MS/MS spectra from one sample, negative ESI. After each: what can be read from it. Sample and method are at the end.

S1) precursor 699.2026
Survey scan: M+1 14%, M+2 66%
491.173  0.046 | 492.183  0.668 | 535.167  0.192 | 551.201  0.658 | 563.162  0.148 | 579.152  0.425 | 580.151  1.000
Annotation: Formula candidates: C32H40ClO15- 0.10; C33H35N2O15- 0.09. Eluted at 4.0 min. CE 30.

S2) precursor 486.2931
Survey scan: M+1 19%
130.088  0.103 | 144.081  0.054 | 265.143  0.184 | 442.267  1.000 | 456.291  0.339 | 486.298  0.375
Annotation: Formula candidates: C21H44NO11- 0.16. Eluted at 4.1 min. CE 30.

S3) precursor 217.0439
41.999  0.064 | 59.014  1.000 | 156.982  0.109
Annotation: By mass alone: 59.014 C2H3O2-. Formula candidates: C7H9N2O6- 0.12. The spectrum may be mixed. Eluted at 4.1 min. CE 30.

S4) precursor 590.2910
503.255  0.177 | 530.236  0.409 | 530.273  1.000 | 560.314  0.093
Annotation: Precursor loses C2H4O2 to 530.273. Best ion formula, uncertain: C28H47NO10P-. The selected precursor is its M+2 isotope peak. Eluted at 3.9 min. CE 30.

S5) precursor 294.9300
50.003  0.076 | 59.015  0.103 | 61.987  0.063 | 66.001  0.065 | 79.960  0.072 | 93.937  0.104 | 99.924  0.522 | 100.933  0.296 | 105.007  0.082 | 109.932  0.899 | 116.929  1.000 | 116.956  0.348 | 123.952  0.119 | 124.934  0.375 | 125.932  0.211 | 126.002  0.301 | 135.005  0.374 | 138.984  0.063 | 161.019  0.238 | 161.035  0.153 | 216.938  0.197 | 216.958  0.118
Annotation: Reads as inorganic or metal-containing ion. Eluted at 4.0 min. CE 30.

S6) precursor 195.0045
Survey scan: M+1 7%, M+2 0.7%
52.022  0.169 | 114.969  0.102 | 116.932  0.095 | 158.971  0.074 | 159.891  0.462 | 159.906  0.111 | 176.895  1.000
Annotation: Reads as inorganic or metal-containing ion. Eluted at 4.0 min. CE 30.

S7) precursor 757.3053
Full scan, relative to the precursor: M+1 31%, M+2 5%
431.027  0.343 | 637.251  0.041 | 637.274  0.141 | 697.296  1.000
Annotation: Formula candidates: C32H54O18P- 0.68. Top candidate: [M-H]- of C32H55O18P. Eluted at 3.9 min. CE 30.

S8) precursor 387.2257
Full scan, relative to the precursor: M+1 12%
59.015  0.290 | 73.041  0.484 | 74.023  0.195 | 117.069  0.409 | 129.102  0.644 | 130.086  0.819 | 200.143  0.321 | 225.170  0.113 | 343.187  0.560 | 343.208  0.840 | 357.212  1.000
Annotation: Best ion formula, uncertain: C17H31N4O6-. A better scan would help confirm this. Eluted at 3.8 min. CE 30.

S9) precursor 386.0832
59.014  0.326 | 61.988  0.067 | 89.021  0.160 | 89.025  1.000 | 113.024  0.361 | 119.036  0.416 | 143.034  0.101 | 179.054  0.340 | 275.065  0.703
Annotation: By mass alone: 59.014 C2H3O2-. Formula candidates: C14H16N3O10- 0.59. Top candidate: [M-H]- of C14H17N3O10. Eluted at 3.9 min. CE 30.

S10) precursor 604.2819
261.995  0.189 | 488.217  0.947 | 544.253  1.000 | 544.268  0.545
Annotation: C28H47NO11P-; most likely C28H48NO11P as [M-H]-. No structure assigned. Likely class: Glycerophospholipids. A better scan would help confirm this. Eluted at 3.9 min. CE 30.

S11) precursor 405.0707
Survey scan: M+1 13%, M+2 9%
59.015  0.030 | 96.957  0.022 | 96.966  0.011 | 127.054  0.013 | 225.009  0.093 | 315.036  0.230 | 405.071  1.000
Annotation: Precursor loses C6H12O6 to 225.009. By mass alone: 59.015 C2H3O2-. Eluted at 4.0 min. CE 30.

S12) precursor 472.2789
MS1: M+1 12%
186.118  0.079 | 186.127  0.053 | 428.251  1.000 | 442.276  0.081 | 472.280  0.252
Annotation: Formula candidates: C26H38N3O5- 0.21. Eluted at 4.1 min. CE 30.

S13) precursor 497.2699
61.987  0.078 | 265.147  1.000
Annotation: Tentatively the lipid LPS 16:0 (C22H44NO9P, [M-H]-). The selected precursor is its M+1 isotope peak. Eluted at 4.1 min. CE 30.

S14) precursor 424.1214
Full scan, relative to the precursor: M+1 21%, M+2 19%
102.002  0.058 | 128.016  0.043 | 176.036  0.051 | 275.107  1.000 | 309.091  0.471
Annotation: Formula candidates: C23H22NO5S- 0.49. Eluted at 4.1 min. CE 30.

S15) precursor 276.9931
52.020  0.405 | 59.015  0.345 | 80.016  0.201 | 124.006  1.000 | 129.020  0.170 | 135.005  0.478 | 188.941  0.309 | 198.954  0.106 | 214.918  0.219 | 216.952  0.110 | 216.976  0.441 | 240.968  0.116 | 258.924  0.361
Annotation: By mass alone: 59.015 C2H3O2-, 52.020 C3H2N-. Formula candidates: C8H9N2O5S2- 0.13. Eluted at 4.0 min. CE 30.

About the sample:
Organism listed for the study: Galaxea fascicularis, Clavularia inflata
Instrument: ABI Sciex 6600 TripleTOF
Preparation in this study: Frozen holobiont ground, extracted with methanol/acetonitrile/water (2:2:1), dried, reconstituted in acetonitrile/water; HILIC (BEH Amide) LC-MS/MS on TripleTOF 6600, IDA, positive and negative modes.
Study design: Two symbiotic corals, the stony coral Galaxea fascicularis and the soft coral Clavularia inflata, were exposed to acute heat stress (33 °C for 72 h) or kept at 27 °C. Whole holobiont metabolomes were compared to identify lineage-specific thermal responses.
Method: HILIC, negative mode
Material: whole coral holobiont
Treatment: control (27 °C)
Time: 72 h
Dataset: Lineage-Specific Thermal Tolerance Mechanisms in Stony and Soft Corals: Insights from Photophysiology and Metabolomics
